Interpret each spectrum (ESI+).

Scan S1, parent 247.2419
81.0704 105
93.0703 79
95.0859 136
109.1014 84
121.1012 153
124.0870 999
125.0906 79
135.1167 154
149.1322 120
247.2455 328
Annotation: The ion is C18H31+. RT = 5.5 min

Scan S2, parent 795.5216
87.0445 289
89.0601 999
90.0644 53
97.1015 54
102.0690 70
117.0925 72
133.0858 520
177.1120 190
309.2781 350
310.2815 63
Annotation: Small ions: 97.1015 C7H13+, 89.0601 C4H9O2+, 87.0445 C4H7O2+. RT = 5.5 min

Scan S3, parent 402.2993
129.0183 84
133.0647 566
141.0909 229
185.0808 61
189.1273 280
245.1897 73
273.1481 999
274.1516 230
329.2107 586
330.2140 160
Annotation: Candidate ion formulas, none certain: C25H40NO3+ (56% of fragment height). The first would be C25H39NO3 as [M+H]+. Assuming C25H40NO3+: fragment formulas: 329.2107 C21H29O3+, 273.1481 C17H21O3+, 245.1897 C17H25O+, 189.1273 C13H17O+, 141.0909 C8H13O2+, 133.0647 C9H9O+. RT = 5.7 min

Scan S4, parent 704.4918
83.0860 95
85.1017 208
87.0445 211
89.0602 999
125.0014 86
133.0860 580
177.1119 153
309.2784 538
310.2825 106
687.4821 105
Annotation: Small ions: 89.0602 C4H9O2+, 87.0445 C4H7O2+, 85.1017 C6H13+, 83.0860 C6H11+. Candidate ion formulas, none certain: C37H70NO11+ (69% of fragment height). RT = 5.7 min

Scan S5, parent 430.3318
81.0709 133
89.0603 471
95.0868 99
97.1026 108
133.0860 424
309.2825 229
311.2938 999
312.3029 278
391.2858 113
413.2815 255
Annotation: The ion is C27H44NO3+. RT = 5.7 min

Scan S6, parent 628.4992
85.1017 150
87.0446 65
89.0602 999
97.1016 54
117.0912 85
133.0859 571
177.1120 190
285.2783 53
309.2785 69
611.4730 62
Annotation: [M+NH4]+ of C32H66O10; a weak lead is CCCCCCCCCCCCCCOCCOCCOCCOCCOCCOCCOCCOCCOCCO or something close to it. Likely class: Organooxygen compounds. RT = 5.8 min.
Assigned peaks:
  m/z 85.1017 C6H13+
  m/z 87.0446 C4H7O2+
  m/z 89.0602 C4H9O2+
  m/z 97.1016 C7H13+
  m/z 117.0912 C6H13O2+
  m/z 133.0859 C6H13O3+
  m/z 177.1120 C8H17O4+
  m/z 285.2783 C18H37O2+
  m/z 309.2785 C20H37O2+
  m/z 611.4730 C32H67O10+ loss of NH3
Possible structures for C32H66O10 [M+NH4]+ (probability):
  CCCCCCCCCCCCCCOCCOCCOCCOCCOCCOCCOCCOCCOCCO, p=53%
  not listed, p=47%

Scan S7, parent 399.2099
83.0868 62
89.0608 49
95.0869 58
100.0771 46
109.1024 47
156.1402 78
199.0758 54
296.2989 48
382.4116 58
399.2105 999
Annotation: No confident match or formula. RT = 5.8 min

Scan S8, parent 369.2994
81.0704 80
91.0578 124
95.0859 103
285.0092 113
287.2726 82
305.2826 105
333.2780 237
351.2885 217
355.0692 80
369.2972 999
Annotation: Small ions: 95.0859 C7H11+, 81.0704 C6H9+. RT = 5.8 min

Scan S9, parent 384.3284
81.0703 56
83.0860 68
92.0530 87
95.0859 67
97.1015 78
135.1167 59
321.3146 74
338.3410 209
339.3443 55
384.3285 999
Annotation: Small ions: 135.1167 C10H15+, 97.1015 C7H13+, 95.0859 C7H11+, 83.0860 C6H11+, 81.0703 C6H9+. RT = 5.8 min

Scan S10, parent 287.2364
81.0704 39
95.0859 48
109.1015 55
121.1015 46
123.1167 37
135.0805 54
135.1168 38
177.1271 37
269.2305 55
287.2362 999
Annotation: The ion is C20H31O+. RT = 5.8 min

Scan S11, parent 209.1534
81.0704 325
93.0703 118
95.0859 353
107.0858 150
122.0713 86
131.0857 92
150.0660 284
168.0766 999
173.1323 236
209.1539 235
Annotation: The ion is C13H21O2+. RT = 5.8 min

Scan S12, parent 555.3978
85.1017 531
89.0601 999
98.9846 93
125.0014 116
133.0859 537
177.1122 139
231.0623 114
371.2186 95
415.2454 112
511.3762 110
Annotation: Likely formula C28H59O8P ([M+H]+, ion C28H60O8P+). Likely class: Organic phosphoric acids and derivatives. RT = 5.9 min.
Assigned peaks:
  m/z 85.1017 C6H13+
  m/z 98.9846 H4O4P+
  m/z 415.2454 C18H40O8P+
  m/z 511.3762 C26H56O7P+ loss of C2H4O
Possible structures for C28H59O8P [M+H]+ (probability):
  bis[2-(2-decoxyethoxy)ethyl] hydrogen phosphate, CCCCCCCCCCOCCOCCOP(=O)(O)OCCOCCOCCCCCCCCCC, p=48%
  not listed, p=52%

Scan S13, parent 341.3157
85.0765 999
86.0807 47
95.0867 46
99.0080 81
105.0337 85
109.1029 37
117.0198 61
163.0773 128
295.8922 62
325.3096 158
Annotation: Small ions: 99.0080 C4H3O3+, 85.0765 C4H9N2+. Candidate ion formulas, none certain: C20H41N2O2+ (31% of fragment height). RT = 5.9 min

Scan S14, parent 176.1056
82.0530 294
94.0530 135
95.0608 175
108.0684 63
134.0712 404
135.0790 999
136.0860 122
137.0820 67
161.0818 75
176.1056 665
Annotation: Small ions: 134.0712 C7H8N3+. RT = 6.0 min

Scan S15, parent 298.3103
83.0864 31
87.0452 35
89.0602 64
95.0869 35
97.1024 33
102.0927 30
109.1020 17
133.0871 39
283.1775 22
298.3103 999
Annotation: Best ion formula, uncertain: C19H40NO+. The call may need more than this one scan. RT = 6.0 min

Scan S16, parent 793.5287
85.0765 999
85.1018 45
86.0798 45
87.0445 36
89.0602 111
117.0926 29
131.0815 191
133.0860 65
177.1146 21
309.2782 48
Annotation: Small ions: 131.0815 C5H11N2O2+, 89.0602 C4H9O2+, 85.0765 C4H9N2+. RT = 6.1 min

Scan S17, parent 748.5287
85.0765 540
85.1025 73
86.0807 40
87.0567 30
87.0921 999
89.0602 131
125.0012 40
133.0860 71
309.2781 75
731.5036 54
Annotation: Small ions: 89.0602 C4H9O2+, 87.0921 C4H11N2+, 85.0765 C4H9N2+. Candidate ion formulas, none certain: C45H70N3O6+ (62% of fragment height). RT = 6.1 min

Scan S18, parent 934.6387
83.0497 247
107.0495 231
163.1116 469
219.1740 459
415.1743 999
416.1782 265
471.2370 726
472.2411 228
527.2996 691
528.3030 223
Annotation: Likely CC(C)(C)c1cc(CCC(=O)OCC(CO)(COC(=O)CCc2cc(C(C)(C)C)c(O)c(C(C)(C)C)c2)COC(=O)CCc2cc(C(C)(C)C)c(O)c(C(C)(C)C)c2)cc(C(C)(C)C)c1O (C56H84O10, [M+NH4]+). RT = 6.1 min.
Assigned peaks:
  m/z 83.0497 C5H7O+
  m/z 107.0495 C7H7O+ hydroxybenzyl
  m/z 163.1116 C11H15O+
  m/z 219.1740 C15H23O+ (*Cc1cc(C(C)(C)C)c(O)c(C(C)(C)C)c1)
  m/z 415.1743 C23H27O7+
  m/z 471.2370 C27H35O7+
  m/z 527.2996 C31H43O7+
Possible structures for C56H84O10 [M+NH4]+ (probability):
  CC(C)(C)c1cc(CCC(=O)OCC(CO)(COC(=O)CCc2cc(C(C)(C)C)c(O)c(C(C)(C)C)c2)COC(=O)CCc2cc(C(C)(C)C)c(O)c(C(C)(C)C)c2)cc(C(C)(C)C)c1O, p=75%
  not listed, p=25%

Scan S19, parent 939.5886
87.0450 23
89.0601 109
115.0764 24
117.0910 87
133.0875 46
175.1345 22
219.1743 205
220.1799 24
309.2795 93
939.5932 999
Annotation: Small ions: 115.0764 C6H11O2+, 89.0601 C4H9O2+, 87.0450 C4H7O2+. RT = 6.1 min

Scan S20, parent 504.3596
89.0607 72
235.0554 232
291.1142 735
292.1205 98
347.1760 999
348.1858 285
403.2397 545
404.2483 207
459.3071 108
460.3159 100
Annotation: Best ion formula, uncertain: C32H46N3O2+. A better scan would help confirm this. RT = 6.1 min.
Assigned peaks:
  m/z 291.1142 C18H15N2O2+
  m/z 347.1760 C22H23N2O2+
  m/z 348.1858 C22H24N2O2+•
  m/z 403.2397 C26H31N2O2+
  m/z 404.2483 C26H32N2O2+•

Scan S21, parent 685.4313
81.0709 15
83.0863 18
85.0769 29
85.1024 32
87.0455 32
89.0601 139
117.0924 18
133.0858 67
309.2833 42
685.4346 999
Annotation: Small ions: 89.0601 C4H9O2+, 85.0769 C4H9N2+, 83.0863 C6H11+, 81.0709 C6H9+. RT = 6.1 min

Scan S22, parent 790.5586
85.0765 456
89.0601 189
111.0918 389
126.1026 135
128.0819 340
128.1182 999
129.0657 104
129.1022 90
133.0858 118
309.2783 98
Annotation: Small ions: 129.0657 C5H9N2O2+, 128.1182 C6H14N3+, 128.0819 C5H10N3O+, 126.1026 C6H12N3+, 111.0918 C6H11N2+, 89.0601 C4H9O2+, 85.0765 C4H9N2+. RT = 6.1 min

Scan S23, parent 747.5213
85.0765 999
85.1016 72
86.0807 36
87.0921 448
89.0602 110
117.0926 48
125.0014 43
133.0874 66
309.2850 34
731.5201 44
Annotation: The ion is C38H76NaO12+. Another ion of the same compound would help confirm this. Some main peaks are unassigned, so the spectrum may be mixed. RT = 6.2 min

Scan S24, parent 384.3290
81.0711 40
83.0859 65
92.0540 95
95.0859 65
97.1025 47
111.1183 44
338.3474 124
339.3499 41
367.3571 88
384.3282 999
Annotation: Small ions: 95.0859 C7H11+, 83.0859 C6H11+. RT = 6.2 min

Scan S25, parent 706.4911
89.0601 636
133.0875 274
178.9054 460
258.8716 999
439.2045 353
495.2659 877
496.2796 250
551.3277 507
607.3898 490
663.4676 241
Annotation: Small ions: 89.0601 C4H9O2+. RT = 6.4 min

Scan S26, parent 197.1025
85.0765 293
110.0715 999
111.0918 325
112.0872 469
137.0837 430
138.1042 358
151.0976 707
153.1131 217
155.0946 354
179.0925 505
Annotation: Likely formula C8H12N4O2 ([M+H]+, ion C8H13N4O2+). RT = 6.4 min.
Assigned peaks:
  m/z 85.0765 C4H9N2+
  m/z 110.0715 C5H8N3+ loss of C3H5NO2
  m/z 111.0918 C6H11N2+ loss of C2H2N2O2
  m/z 112.0872 C5H10N3+ loss of C3H3NO2
  m/z 151.0976 C7H11N4+ loss of CH2O2
  m/z 153.1131 C7H13N4+ loss of CO2
  m/z 179.0925 C8H11N4O+ loss of H2O
Possible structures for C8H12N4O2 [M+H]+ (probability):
  2-acetamido-3-(1H-imidazol-5-yl)propanamide, CC(=O)NC(Cc1cnc[nH]1)C(N)=O, p=9%
  N-acetyl-2-amino-3-(1H-imidazol-5-yl)propanamide, CC(=O)NC(=O)C(N)Cc1cnc[nH]1, p=6%
  CC(=N)NC(Cc1cnc[nH]1)C(=O)O (in silico), p=3%
  not listed, p=82%

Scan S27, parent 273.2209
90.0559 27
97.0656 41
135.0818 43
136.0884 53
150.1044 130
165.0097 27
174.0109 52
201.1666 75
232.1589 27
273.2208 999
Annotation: Best ion formula, uncertain: C19H29O+. The call may need more than this one scan. RT = 6.4 min

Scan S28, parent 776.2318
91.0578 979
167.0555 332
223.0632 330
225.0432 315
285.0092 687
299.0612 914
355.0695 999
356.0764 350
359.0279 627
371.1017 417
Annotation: Reads as siloxane background ion. RT = 6.4 min

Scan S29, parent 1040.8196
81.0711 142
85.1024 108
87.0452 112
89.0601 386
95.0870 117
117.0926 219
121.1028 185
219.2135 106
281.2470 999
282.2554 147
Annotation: Small ions: 89.0601 C4H9O2+. RT = 6.5 min

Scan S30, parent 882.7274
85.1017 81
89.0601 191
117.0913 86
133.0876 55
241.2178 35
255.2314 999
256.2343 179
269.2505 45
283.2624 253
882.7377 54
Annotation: Small ions: 117.0913 C6H13O2+, 89.0601 C4H9O2+, 85.1017 C6H13+. RT = 6.5 min

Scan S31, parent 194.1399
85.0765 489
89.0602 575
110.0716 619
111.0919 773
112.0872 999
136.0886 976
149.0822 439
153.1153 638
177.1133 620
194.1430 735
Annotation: Mass differences fit NH3 to 177.1133, C2H7N to 149.0822. Small ions: 112.0872 C5H10N3+, 111.0919 C6H11N2+, 110.0716 C5H8N3+, 89.0602 C4H9O2+, 85.0765 C4H9N2+. RT = 6.5 min

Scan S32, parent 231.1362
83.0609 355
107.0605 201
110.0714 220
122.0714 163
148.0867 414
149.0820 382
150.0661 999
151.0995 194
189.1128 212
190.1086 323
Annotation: Best ion formula, uncertain: C11H15N6+. Another ion of the same compound would help confirm this. RT = 6.6 min.
Assigned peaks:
  m/z 83.0609 C4H7N2+
  m/z 107.0605 C6H7N2+
  m/z 110.0714 C5H8N3+
  m/z 122.0714 C6H8N3+
  m/z 148.0867 C8H10N3+ loss of C3H5N3
  m/z 149.0820 C7H9N4+ loss of C4H6N2
  m/z 190.1086 C9H12N5+ loss of C2H3N

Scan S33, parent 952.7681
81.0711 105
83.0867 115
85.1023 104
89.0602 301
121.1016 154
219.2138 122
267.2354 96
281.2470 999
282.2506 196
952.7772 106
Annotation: Small ions: 121.1016 C9H13+, 89.0602 C4H9O2+. RT = 6.6 min

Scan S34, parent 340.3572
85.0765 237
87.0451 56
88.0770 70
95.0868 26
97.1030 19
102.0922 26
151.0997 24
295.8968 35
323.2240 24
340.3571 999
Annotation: Best ion formula, uncertain: C22H46NO+. RT = 6.7 min

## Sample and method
Mass spectrometer: Q Exactive
Sample: run type: blank
Study: MS Human Habitat Group 4
Keywords: Room, floor, furniture, environment
